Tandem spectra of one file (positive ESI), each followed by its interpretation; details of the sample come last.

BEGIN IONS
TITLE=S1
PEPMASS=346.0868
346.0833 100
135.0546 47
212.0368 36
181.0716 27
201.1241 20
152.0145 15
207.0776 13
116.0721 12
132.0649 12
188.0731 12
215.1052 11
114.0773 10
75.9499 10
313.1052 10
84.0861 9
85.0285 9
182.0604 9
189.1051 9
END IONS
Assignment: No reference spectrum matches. No confident formula. Small ions: 132.0649 C5H10NO3+, 85.0285 C4H5O2+. Retention 2.6 min.

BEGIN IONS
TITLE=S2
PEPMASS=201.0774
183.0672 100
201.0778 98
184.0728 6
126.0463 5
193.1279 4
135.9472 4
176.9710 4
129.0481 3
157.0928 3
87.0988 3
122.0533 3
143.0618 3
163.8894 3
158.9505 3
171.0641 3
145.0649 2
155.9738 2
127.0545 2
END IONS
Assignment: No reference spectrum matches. Candidate ion formulas, none certain: C10H9N4O+ (score 0.84, explains 37%). Top candidate: [M+H]+ of C10H8N4O. Losses from the precursor: H2O to 183.0672. Retention 2.6 min.

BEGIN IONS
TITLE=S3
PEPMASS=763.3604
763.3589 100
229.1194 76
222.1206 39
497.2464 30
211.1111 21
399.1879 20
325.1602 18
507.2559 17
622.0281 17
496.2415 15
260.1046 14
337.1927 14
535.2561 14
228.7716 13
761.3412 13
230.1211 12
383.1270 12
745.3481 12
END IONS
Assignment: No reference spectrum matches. No confident formula. Losses from the precursor: H2O to 745.3481. Retention 2.6 min.

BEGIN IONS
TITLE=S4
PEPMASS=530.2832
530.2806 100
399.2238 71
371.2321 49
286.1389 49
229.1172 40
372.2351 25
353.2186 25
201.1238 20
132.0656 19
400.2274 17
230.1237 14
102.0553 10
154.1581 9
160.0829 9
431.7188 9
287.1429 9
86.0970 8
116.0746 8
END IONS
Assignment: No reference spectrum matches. No confident formula. Small ions: 154.1581 C10H20N+, 132.0656 C5H10NO3+, 102.0553 C4H8NO2+, 86.0970 C5H12N+. Retention 2.8 min.

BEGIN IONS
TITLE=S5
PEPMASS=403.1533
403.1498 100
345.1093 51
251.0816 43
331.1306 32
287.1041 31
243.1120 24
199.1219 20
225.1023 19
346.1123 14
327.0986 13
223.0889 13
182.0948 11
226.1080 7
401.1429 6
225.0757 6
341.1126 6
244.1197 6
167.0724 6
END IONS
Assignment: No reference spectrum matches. No confident formula. Losses from the precursor: C6H12O6 to 223.0889. Retention 3.1 min.

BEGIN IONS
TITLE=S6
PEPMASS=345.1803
205.0976 100 C11H13N2O2+
188.0704 93 C11H10NO2+
217.0556 74
345.1831 46 precursor
223.1062 22 C11H15N2O3+
327.1728 15
189.0755 12
207.1164 12 C16H15+
218.0620 11
117.0559 10
206.1006 10
185.0833 10
253.1001 9
309.1634 8
160.0722 8
177.0672 7
182.0634 7
162.0543 6 C9H8NO2+
END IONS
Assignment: Ion formula probably C19H25N2O4+. Retention 3.1 min.

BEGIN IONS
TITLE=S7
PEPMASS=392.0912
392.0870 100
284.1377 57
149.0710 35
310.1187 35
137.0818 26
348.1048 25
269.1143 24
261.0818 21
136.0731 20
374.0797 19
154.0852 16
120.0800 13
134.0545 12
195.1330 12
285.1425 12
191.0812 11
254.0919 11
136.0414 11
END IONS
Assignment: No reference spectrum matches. Candidate ion formulas, none certain: C17H18N3O6S+ (score 0.61, explains 70%). Top candidate: [M+H]+ of C17H17N3O6S. Assuming C17H18N3O6S+: fragments: 374.0797 C17H16N3O5S+, 310.1187 C17H16N3O3+, 284.1377 C16H18N3O2+, 254.0919 C14H12N3O2+, 191.0812 C10H11N2O2+, 154.0852 C8H12NO2+, 149.0710 C8H9N2O+, 120.0800 C8H10N+. Losses from the precursor: H2O to 374.0797. Retention 3.1 min.

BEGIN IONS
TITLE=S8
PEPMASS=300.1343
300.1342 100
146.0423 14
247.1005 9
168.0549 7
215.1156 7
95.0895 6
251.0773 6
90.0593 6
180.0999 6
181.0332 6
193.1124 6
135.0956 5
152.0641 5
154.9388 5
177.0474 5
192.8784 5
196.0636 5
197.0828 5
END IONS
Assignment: Ion formula probably C16H18N3O3+. This scan alone may not settle the call. Retention 3.1 min.

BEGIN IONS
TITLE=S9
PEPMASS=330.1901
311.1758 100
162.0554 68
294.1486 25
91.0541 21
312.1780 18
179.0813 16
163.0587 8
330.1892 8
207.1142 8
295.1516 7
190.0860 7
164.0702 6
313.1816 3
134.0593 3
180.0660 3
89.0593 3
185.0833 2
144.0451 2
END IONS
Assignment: Likely labetalol, CC(CCc1ccccc1)NCC(O)c1ccc(O)c(C(N)=O)c1 (C19H24N2O3, [M+H]+). Likely class: Benzene and substituted derivatives. The selected precursor is its M+1 isotope peak. Retention 3.3 min.

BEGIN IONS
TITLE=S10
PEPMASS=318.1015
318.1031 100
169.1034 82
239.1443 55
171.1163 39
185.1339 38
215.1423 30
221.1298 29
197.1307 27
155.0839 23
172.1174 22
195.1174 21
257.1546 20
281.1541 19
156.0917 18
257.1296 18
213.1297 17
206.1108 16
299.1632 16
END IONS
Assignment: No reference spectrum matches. No confident formula. Small ions: 171.1163 C13H15+. Retention 3.4 min.

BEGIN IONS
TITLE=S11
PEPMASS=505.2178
505.2179 100 precursor
162.0555 69 C9H8NO2+
311.1735 66 C19H23N2O2+
294.1487 24 C19H20NO2+
179.0805 17 C9H11N2O2+
312.1779 14
207.1126 13 C11H15N2O2+
147.0451 7
393.1827 6 C23H25N2O4+
91.0515 5
208.1193 4
163.0621 4
487.2016 4
190.0882 4
295.1493 4
257.1456 3
208.0965 3 C11H14NO3+
164.0710 2
END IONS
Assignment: [M+H]+ of C25H32N2O9; a weak lead is CC(CCc1ccccc1)NCC(OC1OC(C(=O)O)C(O)C(O)C1O)c1ccc(O)c(C(N)=O)c1 or something close to it. Likely class: Organooxygen compounds. Retention 3.4 min.
Ranked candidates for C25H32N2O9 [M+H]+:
CC(CCc1ccccc1)NCC(OC1OC(C(=O)O)C(O)C(O)C1O)c1ccc(O)c(C(N)=O)c1, p=0.52
none of these, p=0.48

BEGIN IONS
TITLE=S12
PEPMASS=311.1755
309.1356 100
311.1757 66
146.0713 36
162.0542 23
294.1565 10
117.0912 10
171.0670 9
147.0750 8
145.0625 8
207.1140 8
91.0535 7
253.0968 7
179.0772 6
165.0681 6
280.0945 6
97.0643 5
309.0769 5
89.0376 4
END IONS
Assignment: Ion formula probably C19H23N2O2+. Retention 3.5 min.

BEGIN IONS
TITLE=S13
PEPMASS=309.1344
309.1346 100 precursor
146.0715 36 C8H8N3+
171.0663 20 C9H7N4+
145.0634 12 C8H7N3+•
165.0652 11 C8H9N2O2+
162.0561 10
164.0710 9 C9H10NO2+
117.0576 7 C8H7N+•
294.1490 4
116.0465 4
91.0538 4 C7H7+
136.0410 4
172.0708 3
137.0351 3 C6H5N2O2+
280.0926 3
207.1190 3
251.0849 2
89.0381 2 C7H5+
END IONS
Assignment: Ion formula probably C17H17N4O2+. Retention 3.6 min.

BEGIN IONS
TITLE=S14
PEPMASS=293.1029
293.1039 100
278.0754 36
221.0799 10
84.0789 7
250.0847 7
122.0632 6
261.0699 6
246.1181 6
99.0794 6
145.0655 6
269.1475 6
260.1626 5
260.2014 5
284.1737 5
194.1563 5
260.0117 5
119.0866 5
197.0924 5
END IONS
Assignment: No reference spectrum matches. No confident formula. Retention 3.9 min.

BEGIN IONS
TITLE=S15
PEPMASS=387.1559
345.1053 100
387.1549 86 precursor
287.1024 59 C15H15N2O4+
251.0857 36
243.1129 29 C14H15N2O2+
327.0960 28 C17H15N2O5+ loss of C3H8O
244.1165 19 C11H18NO5+
199.1230 19 C13H15N2+
346.1136 18 C17H18N2O6+•
225.0993 18 C11H15NO4+•
223.0871 17 C14H11N2O+
301.1204 16
269.0865 15
182.0970 13 C13H12N+
195.0873 11 C7H15O6+
198.1155 10 C13H14N2+•
252.0911 9
168.0624 9
END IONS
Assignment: C20H23N2O6+; most likely C20H22N2O6 as [M+H]+. No structure assigned. Likely class: Benzene and substituted derivatives. Retention 3.9 min.

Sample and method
Species: Homo sapiens
Acquired on: maXis
Study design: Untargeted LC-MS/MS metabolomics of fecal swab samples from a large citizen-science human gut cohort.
Sample metadata: clinical group: unhealthy (not otherwise specified); extract: 90% ethanol, resuspended in 50% methanol; material: feces
Data set: AmericanGut3K dataset
Tags: Fecal
